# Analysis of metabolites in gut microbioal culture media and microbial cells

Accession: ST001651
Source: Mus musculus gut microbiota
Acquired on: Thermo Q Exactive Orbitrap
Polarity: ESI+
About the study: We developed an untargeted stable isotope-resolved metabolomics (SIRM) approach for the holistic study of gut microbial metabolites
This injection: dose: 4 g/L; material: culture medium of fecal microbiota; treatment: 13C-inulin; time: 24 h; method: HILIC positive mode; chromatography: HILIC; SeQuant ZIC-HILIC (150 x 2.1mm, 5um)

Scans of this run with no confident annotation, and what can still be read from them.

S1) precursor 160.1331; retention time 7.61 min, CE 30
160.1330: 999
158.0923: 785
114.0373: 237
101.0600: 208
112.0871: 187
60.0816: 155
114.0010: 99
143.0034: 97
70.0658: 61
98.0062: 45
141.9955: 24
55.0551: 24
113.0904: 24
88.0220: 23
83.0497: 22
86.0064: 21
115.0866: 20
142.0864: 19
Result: Composition C8H18NO2+; not identified further.

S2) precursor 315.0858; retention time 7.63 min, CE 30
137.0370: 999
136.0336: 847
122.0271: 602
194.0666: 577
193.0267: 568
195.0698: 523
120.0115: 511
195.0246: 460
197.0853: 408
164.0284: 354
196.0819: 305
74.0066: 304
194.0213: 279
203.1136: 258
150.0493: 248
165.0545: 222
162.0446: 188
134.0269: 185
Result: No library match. No formula scored well.

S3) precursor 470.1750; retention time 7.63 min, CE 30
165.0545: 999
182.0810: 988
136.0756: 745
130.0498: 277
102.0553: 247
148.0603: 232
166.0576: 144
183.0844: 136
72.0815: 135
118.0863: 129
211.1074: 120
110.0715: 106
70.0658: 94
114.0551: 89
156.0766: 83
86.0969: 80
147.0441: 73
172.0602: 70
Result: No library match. Ranked ion formulas (unconfirmed): C19H25N7NaO6+ (score 0.10, explains 100%). Small ions: 156.0766 C6H10N3O2+, 136.0756 C8H10NO+, 130.0498 C5H8NO3+, 118.0863 C5H12NO2+, 114.0551 C5H8NO2+, 110.0715 C5H8N3+, 102.0553 C4H8NO2+, 86.0969 C5H12N+, 72.0815 C4H10N+, 70.0658 C4H8N+. Possible markers: 136.0756 (tyrosine immonium).

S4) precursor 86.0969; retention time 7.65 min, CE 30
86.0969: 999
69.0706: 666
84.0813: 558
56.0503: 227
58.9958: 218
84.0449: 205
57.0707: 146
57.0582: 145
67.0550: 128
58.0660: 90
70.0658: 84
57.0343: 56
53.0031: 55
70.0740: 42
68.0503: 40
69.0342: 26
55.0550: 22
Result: Ion C5H12N+, likely [M+H]+ of C5H11N; structure open. (p = 0.74).
Chance of each structure for C5H11N [M+H]+: Piperidine, C1CCNCC1: 0.19; Cyclopentylamine, NC1CCCC1: 0.06; none of these: 0.75
Peak assignments: 56.0503 C3H6N+; 57.0707 C4H9+; 58.0660 C3H8N+; 69.0706 C5H9+; 70.0658 C4H8N+; 86.0969 precursor

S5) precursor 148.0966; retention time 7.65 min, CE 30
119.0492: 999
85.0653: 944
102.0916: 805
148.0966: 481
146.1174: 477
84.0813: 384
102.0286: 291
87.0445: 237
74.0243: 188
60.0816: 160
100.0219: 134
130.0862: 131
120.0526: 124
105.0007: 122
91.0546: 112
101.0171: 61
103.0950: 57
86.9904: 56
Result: Composition C6H14NO3+; not identified further. (p = 1.00).
Peak assignments: 60.0816 C3H10N+; 74.0243 C2H4NO2+; 84.0813 C5H10N+; 85.0653 C5H9O+; 87.0445 C4H7O2+; 102.0916 C5H12NO+; 130.0862 C6H12NO2+; 148.0966 precursor

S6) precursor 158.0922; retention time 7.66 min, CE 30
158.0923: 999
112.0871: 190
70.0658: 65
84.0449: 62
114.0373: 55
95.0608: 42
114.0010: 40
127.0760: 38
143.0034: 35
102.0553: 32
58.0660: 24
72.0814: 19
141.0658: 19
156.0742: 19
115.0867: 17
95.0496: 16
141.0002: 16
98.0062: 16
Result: Ion C6H12N3O2+, likely [M+H]+ of C6H11N3O2; structure open. (p = 0.84).
Peak assignments: 58.0660 C3H8N+; 70.0658 C4H8N+; 72.0814 C4H10N+; 84.0449 C4H6NO+; 95.0608 C5H7N2+; 102.0553 C4H8NO2+; 112.0871 C5H10N3+; 115.0867 C5H11N2O+; 141.0658 C6H9N2O2+; 158.0923 precursor

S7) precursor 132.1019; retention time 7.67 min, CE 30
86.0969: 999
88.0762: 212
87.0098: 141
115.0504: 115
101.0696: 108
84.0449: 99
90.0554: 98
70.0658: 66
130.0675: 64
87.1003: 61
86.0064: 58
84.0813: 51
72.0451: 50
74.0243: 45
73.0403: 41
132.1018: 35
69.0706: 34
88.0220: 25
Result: Ion C6H14NO2+, likely [M+H]+ of C6H13NO2; structure open. (p = 0.76).
Chance of each structure for C6H13NO2 [M+H]+: Isoleucine, CCC(C)C(N)C(=O)O: 0.07; Leucine, CC(C)CC(N)C(=O)O: 0.04; none of these: 0.89
Peak assignments: 70.0658 C4H8N+; 72.0451 C3H6NO+; 74.0243 C2H4NO2+; 84.0449 C4H6NO+; 84.0813 C5H10N+; 86.0969 C5H12N+; 88.0762 C4H10NO+; 90.0554 C3H8NO2+; 132.1018 precursor

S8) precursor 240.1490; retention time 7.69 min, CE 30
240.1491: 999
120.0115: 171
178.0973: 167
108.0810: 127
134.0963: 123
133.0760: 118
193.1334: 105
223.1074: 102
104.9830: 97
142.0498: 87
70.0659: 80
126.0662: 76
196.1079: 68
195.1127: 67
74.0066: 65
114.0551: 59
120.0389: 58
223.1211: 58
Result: Composition C15H18N3+; not identified further. The spectrum may be mixed.
